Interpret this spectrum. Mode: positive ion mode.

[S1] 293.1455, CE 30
large [30-100%]:
275.1261; 239.1030; 229.1181; 227.1019; 147.0764 [C5H11N2O3+]; 147.0476; 130.0495 [C5H8NO3+]; 111.0439 [C6H7O2+]; 81.0337 [C5H5O+]
medium [10-30%]:
257.1142; 222.0754; 218.9569; 210.0769; 176.0708; 142.0491 [C6H8NO3+]; 95.0492 [C6H7O+]; 84.0444 [C4H6NO+]; 74.0239 [C2H4NO2+]
ID: The ion is C10H21N4O6+. A better scan would help confirm this. Confidence 0.94. Retention 8.6 min.

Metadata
Organism: Arabidopsis thaliana
Instrument: Thermo Q Exactive HF hybrid Orbitrap
Method: HILIC amide, positive mode
Material: plant tissue
Data set: Arabidopsis Nit1 knockout metabolomics
